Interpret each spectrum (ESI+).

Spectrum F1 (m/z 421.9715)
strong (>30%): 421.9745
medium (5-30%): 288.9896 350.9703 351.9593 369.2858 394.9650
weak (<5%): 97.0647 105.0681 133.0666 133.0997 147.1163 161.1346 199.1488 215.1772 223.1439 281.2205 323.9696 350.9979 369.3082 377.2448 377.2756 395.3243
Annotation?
Tentative composition C15H11Cl2N3NaO4S+. Confidence 0.51. RT = 0.6 min.
Chance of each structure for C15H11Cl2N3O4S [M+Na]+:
COC(=O)C1(CC(=O)c2ccc(Cl)c(Cl)c2)NC(=S)NC(=O)C1C#N, p=0.05
COC(=O)C1(CC(=O)c2ccc(Cl)cc2Cl)NC(=S)NC(=O)C1C#N, p=0.04
COC(=O)C1(CC(=O)c2cc(Cl)ccc2Cl)NC(=S)NC(=O)C1C#N, p=0.03
other, p=0.88

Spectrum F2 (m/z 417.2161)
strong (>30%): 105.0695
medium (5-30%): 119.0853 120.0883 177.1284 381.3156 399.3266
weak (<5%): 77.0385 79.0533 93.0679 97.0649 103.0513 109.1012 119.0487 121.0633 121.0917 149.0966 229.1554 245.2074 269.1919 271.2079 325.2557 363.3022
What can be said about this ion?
Candidate ion formulas, none certain: C26H29N2O3+ (score 0.10, explains 76%). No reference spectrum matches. RT = 0.6 min

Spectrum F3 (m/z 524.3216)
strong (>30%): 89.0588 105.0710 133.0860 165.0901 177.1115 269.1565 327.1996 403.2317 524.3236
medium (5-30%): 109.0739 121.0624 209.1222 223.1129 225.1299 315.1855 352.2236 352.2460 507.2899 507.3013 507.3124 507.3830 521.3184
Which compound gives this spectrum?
Low-mass fragments fit 89.0588 C4H9O2+. Commonly read as 89.0588 (polyethylene glycol unit), though other structures fit. Candidate ion formulas, none certain: C25H50NO8S+ (score 0.09, explains 89%). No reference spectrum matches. RT = 0.6 min

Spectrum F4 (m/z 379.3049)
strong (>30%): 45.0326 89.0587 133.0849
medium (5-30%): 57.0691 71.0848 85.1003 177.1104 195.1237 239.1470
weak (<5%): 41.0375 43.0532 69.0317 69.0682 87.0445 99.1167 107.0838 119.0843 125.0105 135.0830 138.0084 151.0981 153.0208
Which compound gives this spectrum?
[M+H]+ of C20H42O6; a weak lead is 2-[2-[2-[2-(2-decoxyethoxy)ethoxy]ethoxy]ethoxy]ethanol, CCCCCCCCCCOCCOCCOCCOCCOCCO or something close to it. Confidence 0.60. RT = 0.6 min.
Chance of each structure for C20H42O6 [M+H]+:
2-[2-[2-[2-(2-decoxyethoxy)ethoxy]ethoxy]ethoxy]ethanol, CCCCCCCCCCOCCOCCOCCOCCOCCO, p=0.60
CCCCCCC(C)CCOCCOCCOCCOCCOCCO, p=0.03
other, p=0.37

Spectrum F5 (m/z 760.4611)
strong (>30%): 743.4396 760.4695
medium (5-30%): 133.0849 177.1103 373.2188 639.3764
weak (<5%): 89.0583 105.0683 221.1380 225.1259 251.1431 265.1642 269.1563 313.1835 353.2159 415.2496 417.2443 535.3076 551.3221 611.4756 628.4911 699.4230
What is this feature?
Mass differences fit NH3 to 743.4396. Low-mass fragments fit 89.0583 C4H9O2+. No formula scored well. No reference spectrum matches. RT = 0.7 min

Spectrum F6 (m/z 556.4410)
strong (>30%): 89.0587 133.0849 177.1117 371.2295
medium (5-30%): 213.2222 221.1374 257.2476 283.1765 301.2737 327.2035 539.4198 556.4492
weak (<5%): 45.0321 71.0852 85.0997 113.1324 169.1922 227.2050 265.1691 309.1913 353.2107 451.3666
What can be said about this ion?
[M+NH4]+ of C28H58O9; a weak lead is Octaethylene glycol monododecyl ether, CCCCCCCCCCCCOCCOCCOCCOCCOCCOCCOCCOCCO or something close to it. Confidence 0.50. RT = 0.7 min.
Chance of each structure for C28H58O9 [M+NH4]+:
Octaethylene glycol monododecyl ether, CCCCCCCCCCCCOCCOCCOCCOCCOCCOCCOCCOCCO, p=0.50
CCCCCCCCCCC(C)OCCOCCOCCOCCOCCOCCOCCOCCO (in silico), p=0.04
CCCCCCCCCC(CC)OCCOCCOCCOCCOCCOCCOCCOCCO (in silico), p=0.03
other, p=0.43

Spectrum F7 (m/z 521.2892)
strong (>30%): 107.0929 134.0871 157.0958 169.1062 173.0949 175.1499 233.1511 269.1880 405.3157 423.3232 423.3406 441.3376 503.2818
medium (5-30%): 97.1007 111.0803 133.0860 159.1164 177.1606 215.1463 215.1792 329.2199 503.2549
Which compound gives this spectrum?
Mass differences fit H2O to 503.2818, SO3 to 441.3376. Low-mass fragments fit 97.1007 C7H13+. No formula scored well. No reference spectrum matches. RT = 0.6 min

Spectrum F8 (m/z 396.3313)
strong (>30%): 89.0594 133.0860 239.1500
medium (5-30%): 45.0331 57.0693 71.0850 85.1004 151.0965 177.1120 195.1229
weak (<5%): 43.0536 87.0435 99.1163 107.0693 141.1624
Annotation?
[M+NH4]+ of C20H42O6; a weak lead is 2-[2-[2-[2-(2-decoxyethoxy)ethoxy]ethoxy]ethoxy]ethanol, CCCCCCCCCCOCCOCCOCCOCCOCCO or something close to it. Class: Organooxygen compounds. Confidence 0.51. RT = 0.6 min.
Chance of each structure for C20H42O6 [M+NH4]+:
2-[2-[2-[2-(2-decoxyethoxy)ethoxy]ethoxy]ethoxy]ethanol, CCCCCCCCCCOCCOCCOCCOCCOCCO, p=0.51
CCCCC(C)CCCCOCCOCCOCCOCCOCCO, p=0.06
CCCCCCC(C)CCOCCOCCOCCOCCOCCO, p=0.05
CC(C)CCCCCCCOCCOCCOCCOCCOCCO, p=0.04
CCCCCC(C)CCCOCCOCCOCCOCCOCCO, p=0.04
other, p=0.30

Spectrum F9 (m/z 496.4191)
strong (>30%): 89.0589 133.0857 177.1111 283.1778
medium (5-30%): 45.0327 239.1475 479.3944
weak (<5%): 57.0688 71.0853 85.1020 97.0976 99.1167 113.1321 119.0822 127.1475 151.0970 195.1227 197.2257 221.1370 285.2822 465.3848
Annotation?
Peaks explained: 479.3944 C26H55O7+, 239.1475 C10H23O6+, 195.1227 C8H19O5+, 45.0327 C2H5O+. Ion C26H58NO7+, likely [M+NH4]+ of C26H54O7; structure open. Confidence 0.91. RT = 0.6 min.
Chance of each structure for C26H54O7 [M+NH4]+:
3,6,9,12,15,18-Hexaoxadotriacontan-1-ol, CCCCCCCCCCCCCCOCCOCCOCCOCCOCCOCCO, p=0.30
CCCCCCCCCCCCC(C)OCCOCCOCCOCCOCCOCCO (in silico), p=0.07
other, p=0.63

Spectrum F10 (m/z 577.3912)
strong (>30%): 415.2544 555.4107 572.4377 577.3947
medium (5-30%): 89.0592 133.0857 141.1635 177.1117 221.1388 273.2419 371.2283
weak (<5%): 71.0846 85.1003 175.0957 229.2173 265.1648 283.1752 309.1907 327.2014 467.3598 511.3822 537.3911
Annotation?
Ion C28H58NaO10+, likely [M+Na]+ of C28H58O10; structure open. This ion alone may not settle the call. Confidence 0.92. RT = 0.7 min

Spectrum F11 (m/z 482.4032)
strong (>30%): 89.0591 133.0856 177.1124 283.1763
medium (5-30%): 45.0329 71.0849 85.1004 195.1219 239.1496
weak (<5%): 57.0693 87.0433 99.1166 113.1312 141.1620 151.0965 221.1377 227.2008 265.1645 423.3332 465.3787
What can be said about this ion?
Ion C25H56NO7+, likely [M+NH4]+ of C25H52O7; structure open. Confidence 0.81. RT = 0.6 min.
Chance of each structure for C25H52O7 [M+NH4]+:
CCCCCCCCCCCCCOCCOCCOCCOCCOCCOCCO, p=0.13
CCCCCCCCCCCC(C)OCCOCCOCCOCCOCCOCCO (in silico), p=0.07
other, p=0.80

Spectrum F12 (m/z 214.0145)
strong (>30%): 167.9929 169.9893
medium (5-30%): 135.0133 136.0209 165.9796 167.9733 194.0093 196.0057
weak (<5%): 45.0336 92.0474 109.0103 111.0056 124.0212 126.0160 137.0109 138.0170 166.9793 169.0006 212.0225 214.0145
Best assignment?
Mass differences fit H2O to 196.0057, C2H6O to 167.9733. Tentative composition C9H10NOS2+. The selected precursor is its M+2 isotope peak. RT = 0.6 min

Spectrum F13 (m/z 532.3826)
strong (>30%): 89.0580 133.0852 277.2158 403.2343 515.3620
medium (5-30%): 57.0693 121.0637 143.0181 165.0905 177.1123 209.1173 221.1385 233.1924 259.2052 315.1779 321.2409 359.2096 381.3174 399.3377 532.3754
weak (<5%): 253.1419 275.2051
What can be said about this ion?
Composition C28H54NO8+; not identified further. Confidence 1.00. RT = 0.6 min

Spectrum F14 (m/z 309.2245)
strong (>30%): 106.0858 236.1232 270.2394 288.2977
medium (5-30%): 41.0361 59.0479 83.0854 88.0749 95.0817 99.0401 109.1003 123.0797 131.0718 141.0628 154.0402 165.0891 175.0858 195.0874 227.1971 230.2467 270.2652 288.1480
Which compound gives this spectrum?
Low-mass fragments fit 106.0858 C4H12NO2+, 88.0749 C4H10NO+, 83.0854 C6H11+, 59.0479 C3H7O+. No formula scored well. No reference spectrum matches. RT = 0.7 min

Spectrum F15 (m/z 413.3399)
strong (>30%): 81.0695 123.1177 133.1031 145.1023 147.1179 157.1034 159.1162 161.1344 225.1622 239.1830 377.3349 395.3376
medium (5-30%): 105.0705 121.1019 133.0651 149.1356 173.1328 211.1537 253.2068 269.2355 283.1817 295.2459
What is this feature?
Tentative composition C28H45O2+. Some main peaks are unassigned, so the spectrum may be mixed. RT = 0.6 min

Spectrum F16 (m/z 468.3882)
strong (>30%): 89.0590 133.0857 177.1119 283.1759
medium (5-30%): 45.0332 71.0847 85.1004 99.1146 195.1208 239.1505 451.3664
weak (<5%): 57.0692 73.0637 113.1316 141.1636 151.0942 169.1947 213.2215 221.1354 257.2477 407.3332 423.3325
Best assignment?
Assigned ions: 283.1759 C12H27O7+, 71.0847 C5H11+, 45.0332 C2H5O+. Ion C24H54NO7+, likely [M+NH4]+ of C24H50O7; structure open. Class: Organooxygen compounds. Confidence 0.76. RT = 0.6 min.
Chance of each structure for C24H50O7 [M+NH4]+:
Hexaethylene glycol monododecyl ether, CCCCCCCCCCCCOCCOCCOCCOCCOCCOCCO, p=0.14
CCCCCCCCCCC(C)OCCOCCOCCOCCOCCOCCO (in silico), p=0.10
CC(C)CC(C)CC(CC(C)C)OCCOCCOCCOCCOCCOCCO, p=0.05
other, p=0.71

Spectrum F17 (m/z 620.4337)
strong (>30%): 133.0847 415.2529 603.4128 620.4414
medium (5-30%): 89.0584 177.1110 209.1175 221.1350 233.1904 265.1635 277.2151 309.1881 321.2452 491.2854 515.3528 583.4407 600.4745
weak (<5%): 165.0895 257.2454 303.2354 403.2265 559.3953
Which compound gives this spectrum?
Mass differences fit NH3 to 603.4128. Fragments: 603.4128 C32H59O10+, 415.2529 C18H39O10+, 177.1110 C8H17O4+, 133.0847 C6H13O3+. Ion C32H62NO10+, likely [M+NH4]+ of C32H58O10; structure open. Confidence 0.74. RT = 0.7 min.
Chance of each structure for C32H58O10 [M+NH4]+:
CCCCCCCCc1ccc(OCCOCCOCCOCCOCCOCCOCCOCCOCCO)cc1, p=0.39
other, p=0.61

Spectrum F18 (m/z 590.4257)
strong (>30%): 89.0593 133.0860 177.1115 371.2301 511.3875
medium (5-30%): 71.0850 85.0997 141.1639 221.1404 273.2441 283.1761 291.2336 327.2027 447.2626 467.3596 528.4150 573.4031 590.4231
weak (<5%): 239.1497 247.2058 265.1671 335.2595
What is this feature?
Mass differences fit NH3 to 573.4031. Main product ions: 573.4031 C31H57O9+, 511.3875 C26H55O9+, 467.3596 C24H51O8+, 291.2336 C19H31O2+, 141.1639 C10H21+, 85.0997 C6H13+. Tentative composition C31H60NO9+. Confidence 0.58. RT = 0.7 min

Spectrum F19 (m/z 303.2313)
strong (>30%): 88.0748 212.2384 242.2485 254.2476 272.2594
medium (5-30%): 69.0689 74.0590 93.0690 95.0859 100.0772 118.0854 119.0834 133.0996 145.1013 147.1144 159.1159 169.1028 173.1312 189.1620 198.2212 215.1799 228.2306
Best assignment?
Low-mass fragments fit 95.0859 C7H11+, 88.0748 C4H10NO+, 74.0590 C3H8NO+, 69.0689 C5H9+. No formula scored well. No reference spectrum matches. RT = 0.7 min

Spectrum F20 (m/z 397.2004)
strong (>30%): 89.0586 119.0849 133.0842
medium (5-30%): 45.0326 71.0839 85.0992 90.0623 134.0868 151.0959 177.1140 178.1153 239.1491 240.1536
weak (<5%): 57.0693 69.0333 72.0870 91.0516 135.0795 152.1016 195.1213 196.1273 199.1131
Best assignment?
Low-mass fragments fit 89.0586 C4H9O2+, 85.0992 C6H13+, 71.0839 C5H11+, 45.0326 C2H5O+. Commonly read as 89.0586 (polyethylene glycol unit), though other structures fit. No formula scored well. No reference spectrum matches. RT = 0.6 min

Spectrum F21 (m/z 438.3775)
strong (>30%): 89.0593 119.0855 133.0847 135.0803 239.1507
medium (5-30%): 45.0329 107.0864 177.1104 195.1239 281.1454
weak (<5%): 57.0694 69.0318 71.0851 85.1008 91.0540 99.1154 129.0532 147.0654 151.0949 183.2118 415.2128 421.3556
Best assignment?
Ion C23H52NO6+, likely [M+NH4]+ of C23H48O6; structure open. Class: Organooxygen compounds. This scan alone may not settle the call. Confidence 0.93. RT = 0.6 min.
Chance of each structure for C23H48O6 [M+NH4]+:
2-[2-[2-[2-(2-tridecoxyethoxy)ethoxy]ethoxy]ethoxy]ethanol, CCCCCCCCCCCCCOCCOCCOCCOCCOCCO, p=0.27
other, p=0.73

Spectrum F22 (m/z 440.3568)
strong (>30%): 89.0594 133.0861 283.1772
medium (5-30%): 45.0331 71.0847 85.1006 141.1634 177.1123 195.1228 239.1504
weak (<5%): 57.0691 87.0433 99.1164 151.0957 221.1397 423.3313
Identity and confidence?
[M+NH4]+ of C22H46O7; a weak lead is CCCCCCCCCCOCCOCCOCCOCCOCCOCCO or something close to it. Confidence 0.50. RT = 0.6 min.
Chance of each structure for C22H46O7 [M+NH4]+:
CCCCCCCCCCOCCOCCOCCOCCOCCOCCO, p=0.42
CCCCCCCCC(C)OCCOCCOCCOCCOCCOCCO (in silico), p=0.05
CCCCCC(CCC)COCCOCCOCCOCCOCCOCCO, p=0.05
other, p=0.48

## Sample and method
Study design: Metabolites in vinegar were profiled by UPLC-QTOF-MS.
Preparation in this study: UPLC-QTOF-MS of vinegar, positive mode.
Sample metadata: run type: pooled QC; method: positive mode UPLC-QTOF
Study: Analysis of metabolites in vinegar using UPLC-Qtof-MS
Tags: vinegar
